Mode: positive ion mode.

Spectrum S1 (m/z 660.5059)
strong (>30%): 173.118 [C9H17O3+] 195.138 [C12H19O2+] 213.148 [C12H21O3+] 277.216 [C18H29O2+] 295.227 [C18H31O3+]
medium (5-30%): 79.055 [C6H7+] 81.071 [C6H9+] 83.086 [C6H11+] 93.070 [C7H9+] 95.086 [C7H11+] 97.102 [C7H13+] 99.081 [C6H11O+] 107.086 [C8H11+] 109.102 [C8H13+] 119.086 [C9H11+] 121.101 125.096 [C8H13O+] 133.101 [C10H13+] 135.117 [C10H15+] 149.133 [C11H17+] 151.112 [C10H15O+] 155.107 [C9H15O2+] 159.117 [C12H15+] 161.133 [C12H17+] 179.143 [C12H19O+] 189.112 [C9H17O4+] 259.206 [C18H27O+] 317.248 [C21H33O2+]
Interpretation: Best ion formula, uncertain: C36H70NO9+. Another ion of the same compound would help confirm this. Retention time: 9.0 min.

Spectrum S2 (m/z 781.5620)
strong (>30%): 337.253 [C24H33O+] 355.263 [C24H35O2+] 373.274 [C24H37O3+]
medium (5-30%): 213.164 [C16H21+] 319.242 [C24H31+]
weak (<5%): 159.117 285.221
Interpretation: The ion is C48H77O8+. A better scan would help confirm this. Retention time: 8.7 min.

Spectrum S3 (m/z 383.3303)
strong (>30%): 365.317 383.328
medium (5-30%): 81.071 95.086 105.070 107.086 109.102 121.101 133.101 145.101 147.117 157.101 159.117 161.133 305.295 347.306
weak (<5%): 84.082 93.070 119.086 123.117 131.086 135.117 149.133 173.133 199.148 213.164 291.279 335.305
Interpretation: By mass alone: 173.133 C13H17+, 161.133 C12H17+, 159.117 C12H15+, 157.101 C12H13+, 149.133 C11H17+, 147.117 C11H15+, 145.101 C11H13+, 135.117 C10H15+, 133.101 C10H13+, 131.086 C10H11+, 123.117 C9H15+, 119.086 C9H11+, 109.102 C8H13+, 107.086 C8H11+, 105.070 C8H9+, 95.086 C7H11+, 93.070 C7H9+, 84.082 C5H10N+, 81.071 C6H9+. No confident formula. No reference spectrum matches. Retention time: 8.6 min.

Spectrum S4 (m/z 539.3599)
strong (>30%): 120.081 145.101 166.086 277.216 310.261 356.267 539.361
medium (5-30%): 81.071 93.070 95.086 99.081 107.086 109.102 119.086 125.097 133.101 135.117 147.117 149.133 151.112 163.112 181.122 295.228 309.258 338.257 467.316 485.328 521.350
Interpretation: Losses from the precursor: H2O to 521.350, 3 H2O to 485.328. By mass alone: 149.133 C11H17+, 147.117 C11H15+, 145.101 C11H13+, 135.117 C10H15+, 133.101 C10H13+, 125.097 C8H13O+, 120.081 C8H10N+, 119.086 C9H11+, 109.102 C8H13+, 107.086 C8H11+, 99.081 C6H11O+, 95.086 C7H11+, 93.070 C7H9+, 81.071 C6H9+. Formula candidates: C31H47N4O4+, score 0.30. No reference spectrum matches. Retention time: 8.6 min.

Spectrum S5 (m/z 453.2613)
strong (>30%): 155.011 [C3H8O5P+] 299.258 [C18H35O3+]
medium (5-30%): 81.071 [C6H9+] 83.086 [C6H11+] 85.102 [C6H13+] 95.086 [C7H11+] 97.102 [C7H13+] 98.985 [H4O4P+] 109.102 [C8H13+] 435.251 [C21H40O7P+]
weak (<5%): 111.117 [C8H15+] 123.117 [C9H15+] 137.000
Interpretation: Best ion formula, uncertain: C21H42O8P+. Retention time: 9.0 min.

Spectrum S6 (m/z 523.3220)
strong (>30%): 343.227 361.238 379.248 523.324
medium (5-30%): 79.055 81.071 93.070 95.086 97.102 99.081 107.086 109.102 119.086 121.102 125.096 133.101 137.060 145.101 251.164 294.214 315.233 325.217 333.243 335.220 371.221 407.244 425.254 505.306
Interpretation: By mass alone: 145.101 C11H13+, 133.101 C10H13+, 125.096 C8H13O+, 119.086 C9H11+, 109.102 C8H13+, 107.086 C8H11+, 99.081 C6H11O+, 97.102 C7H13+, 95.086 C7H11+, 93.070 C7H9+, 81.071 C6H9+, 79.055 C6H7+. No confident formula. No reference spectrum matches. Retention time: 8.9 min.

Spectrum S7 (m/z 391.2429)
strong (>30%): 391.246 [C21H36NaO5+ (precursor)]
medium (5-30%): 145.101 [C11H13+] 149.024 [C8H5O3+] 309.258 337.253 355.263 373.275
weak (<5%): 81.071 [C6H9+] 93.071 [C7H9+] 95.086 [C7H11+] 105.070 [C8H9+] 107.086 [C8H11+] 109.102 [C8H13+] 121.102 133.101 [C10H13+] 135.117 [C10H15+] 144.081 147.117 [C11H15+] 149.133 [C11H17+] 159.117 [C12H15+] 161.133 [C12H17+] 199.148 [C15H19+] 201.164 [C15H21+] 215.180 [C16H23+] 248.237 291.287 319.242 327.267
Interpretation: Ion C21H36NaO5+, likely [M+Na]+ of C21H36O5; structure open. Retention time: 9.0 min.

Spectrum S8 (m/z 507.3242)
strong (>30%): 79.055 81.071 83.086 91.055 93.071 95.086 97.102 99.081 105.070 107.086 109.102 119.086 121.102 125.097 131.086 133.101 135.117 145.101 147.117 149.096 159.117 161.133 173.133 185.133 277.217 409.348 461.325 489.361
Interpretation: Losses from the precursor: H3PO4 to 409.348. By mass alone: 173.133 C13H17+, 161.133 C12H17+, 159.117 C12H15+, 147.117 C11H15+, 145.101 C11H13+, 135.117 C10H15+, 133.101 C10H13+, 131.086 C10H11+, 125.097 C8H13O+, 119.086 C9H11+, 109.102 C8H13+, 107.086 C8H11+, 105.070 C8H9+, 99.081 C6H11O+, 97.102 C7H13+, 95.086 C7H11+, 93.071 C7H9+, 91.055 C7H7+, 83.086 C6H11+, 81.071 C6H9+, 79.055 C6H7+. Formula candidates: C29H48O5P+, score 0.23. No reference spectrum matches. Retention time: 9.0 min.

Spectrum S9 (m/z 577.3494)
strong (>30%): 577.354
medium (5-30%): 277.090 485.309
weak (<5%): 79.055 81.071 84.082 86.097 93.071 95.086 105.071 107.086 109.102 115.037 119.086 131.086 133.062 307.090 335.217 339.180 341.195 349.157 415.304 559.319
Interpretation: By mass alone: 95.086 C7H11+, 84.082 C5H10N+, 81.071 C6H9+. No confident formula. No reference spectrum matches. Retention time: 8.7 min.

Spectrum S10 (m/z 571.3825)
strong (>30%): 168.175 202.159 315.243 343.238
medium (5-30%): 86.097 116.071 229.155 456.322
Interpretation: By mass alone: 168.175 C11H22N+, 116.071 C5H10NO2+, 86.097 C5H12N+. No confident formula. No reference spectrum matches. Retention time: 9.0 min.

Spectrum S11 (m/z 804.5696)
strong (>30%): 131.071 [C6H11O3+]
medium (5-30%): 103.076 [C5H11O2+] 117.091 [C6H13O2+] 175.133 [C9H19O3+] 189.112 [C9H17O4+]
Interpretation: Ion C39H82NO15+, likely [M+NH4]+ of C39H78O15; structure open. Retention time: 9.0 min.
Structure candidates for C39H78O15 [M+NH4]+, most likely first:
CC(O)COC(C)COC(C)COC(C)COC(C)COC(C)COC(C)COC(C)COC(C)COC(C)COC(C)COC(C)COC(C)C(=O)O (in silico) (0.07)
CC(O)COC(C)COC(C)COC(C)COC(C)COC(C)COC(C)COC(C)COC(C)COC(C)COC(C)COC(C)COCCC(=O)O (0.06)
other (0.87)

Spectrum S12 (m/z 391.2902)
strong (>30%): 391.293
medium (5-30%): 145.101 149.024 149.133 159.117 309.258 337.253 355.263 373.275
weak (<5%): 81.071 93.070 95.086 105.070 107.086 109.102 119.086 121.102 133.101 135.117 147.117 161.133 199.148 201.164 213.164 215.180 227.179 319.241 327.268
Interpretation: By mass alone: 161.133 C12H17+, 159.117 C12H15+, 149.133 C11H17+, 147.117 C11H15+, 145.101 C11H13+, 135.117 C10H15+, 133.101 C10H13+, 119.086 C9H11+, 109.102 C8H13+, 107.086 C8H11+, 105.070 C8H9+, 95.086 C7H11+, 93.070 C7H9+, 81.071 C6H9+. No confident formula. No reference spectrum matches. Retention time: 8.6 min.

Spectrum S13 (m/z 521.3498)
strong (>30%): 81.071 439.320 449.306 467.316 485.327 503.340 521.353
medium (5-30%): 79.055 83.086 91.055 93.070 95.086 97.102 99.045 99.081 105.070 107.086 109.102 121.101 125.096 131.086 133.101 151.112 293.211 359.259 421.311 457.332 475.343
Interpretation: Losses from the precursor: H2O to 503.340. Formula candidates: C30H49O7+, score 0.75. Top candidate: [M+H]+ of C30H48O7. Under C30H49O7+: assigned ions: 503.340 C30H47O6+, 485.327 C30H45O5+, 475.343 C29H47O5+, 467.316 C30H43O4+, 457.332 C29H45O4+, 449.306 C30H41O3+, 439.320 C29H43O3+, 421.311 C29H41O2+, 359.259 C23H35O3+, 293.211 C18H29O3+, 151.112 C10H15O+, 133.101 C10H13+, 131.086 C10H11+, 125.096 C8H13O+, 109.102 C8H13+, 107.086 C8H11+, 105.070 C8H9+, 99.081 C6H11O+, 99.045 C5H7O2+, 97.102 C7H13+, 95.086 C7H11+, 93.070 C7H9+, 91.055 C7H7+, 83.086 C6H11+, 81.071 C6H9+, 79.055 C6H7+. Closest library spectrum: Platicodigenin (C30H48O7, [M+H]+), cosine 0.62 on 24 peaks; too weak to name it. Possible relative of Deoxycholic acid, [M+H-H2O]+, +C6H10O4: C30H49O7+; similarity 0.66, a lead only. Retention time: 8.8 min.

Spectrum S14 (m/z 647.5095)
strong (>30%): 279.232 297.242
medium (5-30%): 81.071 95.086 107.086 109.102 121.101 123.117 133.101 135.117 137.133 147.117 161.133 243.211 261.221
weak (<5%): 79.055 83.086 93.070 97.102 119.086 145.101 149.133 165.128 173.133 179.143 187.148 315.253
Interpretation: Formula candidates: C36H71O9+, score 0.83. Top candidate: [M+H]+ of C36H70O9. Under C36H71O9+: fragments: 315.253 C18H35O4+, 297.242 C18H33O3+, 279.232 C18H31O2+, 261.221 C18H29O+, 243.211 C18H27+, 173.133 C13H17+, 165.128 C11H17O+, 161.133 C12H17+, 149.133 C11H17+, 147.117 C11H15+, 137.133 C10H17+, 135.117 C10H15+, 133.101 C10H13+, 123.117 C9H15+, 109.102 C8H13+, 107.086 C8H11+, 97.102 C7H13+, 95.086 C7H11+, 93.070 C7H9+, 83.086 C6H11+, 81.071 C6H9+. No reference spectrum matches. Retention time: 8.6 min.

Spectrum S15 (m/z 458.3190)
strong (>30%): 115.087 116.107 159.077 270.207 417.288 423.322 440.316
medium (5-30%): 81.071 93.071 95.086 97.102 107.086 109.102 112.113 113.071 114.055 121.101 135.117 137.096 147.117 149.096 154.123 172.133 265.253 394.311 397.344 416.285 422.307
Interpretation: By mass alone: 159.077 C6H11N2O3+, 147.117 C11H15+, 137.096 C9H13O+, 135.117 C10H15+, 116.107 C6H14NO+, 115.087 C5H11N2O+, 114.055 C5H8NO2+, 113.071 C5H9N2O+, 112.113 C7H14N+, 109.102 C8H13+, 107.086 C8H11+, 97.102 C7H13+, 95.086 C7H11+, 93.071 C7H9+, 81.071 C6H9+. No confident formula. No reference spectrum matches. Retention time: 8.6 min.

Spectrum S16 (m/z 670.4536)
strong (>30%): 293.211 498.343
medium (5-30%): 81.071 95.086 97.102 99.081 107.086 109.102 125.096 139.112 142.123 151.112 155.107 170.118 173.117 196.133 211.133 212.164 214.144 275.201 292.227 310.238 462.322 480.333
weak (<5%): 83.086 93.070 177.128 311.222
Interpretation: Formula candidates: C36H64NO10+, score 0.87. Under C36H64NO10+: fragment formulas: 498.343 C27H48NO7+, 480.333 C27H46NO6+, 462.322 C27H44NO5+, 311.222 C18H31O4+, 310.238 C18H32NO3+, 293.211 C18H29O3+, 292.227 C18H30NO2+, 275.201 C18H27O2+, 214.144 C11H20NO3+, 212.164 C12H22NO2+, 211.133 C12H19O3+, 196.133 C11H18NO2+, 177.128 C12H17O+, 173.117 C9H17O3+, 170.118 C9H16NO2+, 155.107 C9H15O2+, 151.112 C10H15O+, 142.123 C8H16NO+, 139.112 C9H15O+, 125.096 C8H13O+, 109.102 C8H13+, 107.086 C8H11+, 99.081 C6H11O+, 97.102 C7H13+, 95.086 C7H11+, 93.070 C7H9+, 83.086 C6H11+, 81.071 C6H9+. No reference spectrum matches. Retention time: 8.9 min.

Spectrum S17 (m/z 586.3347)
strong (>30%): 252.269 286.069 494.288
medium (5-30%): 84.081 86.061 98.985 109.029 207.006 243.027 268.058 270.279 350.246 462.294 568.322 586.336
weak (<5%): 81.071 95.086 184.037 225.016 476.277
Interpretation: By mass alone: 109.029 C6H5O2+, 86.061 C4H8NO+, 84.081 C5H10N+. Formula candidates: C31H49NNaO8+, score 0.20. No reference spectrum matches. Retention time: 8.9 min.

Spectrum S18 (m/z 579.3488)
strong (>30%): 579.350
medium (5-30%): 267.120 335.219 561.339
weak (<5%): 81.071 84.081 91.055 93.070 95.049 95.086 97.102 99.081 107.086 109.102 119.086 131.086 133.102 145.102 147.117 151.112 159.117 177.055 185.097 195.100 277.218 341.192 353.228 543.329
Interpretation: Losses from the precursor: H2O to 561.339. Formula candidates: C27H51N2O11+, score 0.57. Top candidate: [M+H]+ of C27H50N2O11. Under C27H51N2O11+: fragments: 561.339 C27H49N2O10+, 543.329 C27H47N2O9+, 353.228 C15H33N2O7+, 341.192 C13H29N2O8+, 335.219 C15H31N2O6+, 277.218 C18H29O2+, 267.120 C9H19N2O7+, 185.097 C13H13O+, 177.055 C10H9O3+, 159.117 C12H15+, 151.112 C10H15O+, 147.117 C11H15+, 145.102 C11H13+, 133.102 C10H13+, 131.086 C10H11+, 119.086 C9H11+, 109.102 C8H13+, 107.086 C8H11+, 99.081 C6H11O+, 97.102 C7H13+, 95.086 C7H11+, 95.049 C6H7O+, 93.070 C7H9+, 91.055 C7H7+, 84.081 C5H10N+, 81.071 C6H9+. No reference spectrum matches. Retention time: 8.6 min.

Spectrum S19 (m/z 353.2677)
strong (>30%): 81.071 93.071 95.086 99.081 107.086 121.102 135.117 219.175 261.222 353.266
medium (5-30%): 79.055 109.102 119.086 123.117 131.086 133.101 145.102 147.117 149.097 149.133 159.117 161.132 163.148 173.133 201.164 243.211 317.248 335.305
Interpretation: Losses from the precursor: 2 H2O to 317.248. By mass alone: 163.148 C12H19+, 161.132 C12H17+, 149.133 C11H17+, 149.097 C10H13O+, 147.117 C11H15+, 145.102 C11H13+, 135.117 C10H15+, 133.101 C10H13+, 131.086 C10H11+, 123.117 C9H15+, 119.086 C9H11+, 109.102 C8H13+, 107.086 C8H11+, 99.081 C6H11O+, 95.086 C7H11+, 93.071 C7H9+, 81.071 C6H9+, 79.055 C6H7+. No confident formula. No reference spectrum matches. Retention time: 9.0 min.

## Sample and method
Organism or sample type: Mus musculus
Instrument: Q Exactive
Preparation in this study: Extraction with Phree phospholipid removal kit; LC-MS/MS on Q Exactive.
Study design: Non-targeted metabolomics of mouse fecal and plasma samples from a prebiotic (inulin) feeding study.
Extract: Phree phospholipid removal kit
Material: feces
Treatment: inulin prebiotic
Dataset: Plasma and Fecal Samples
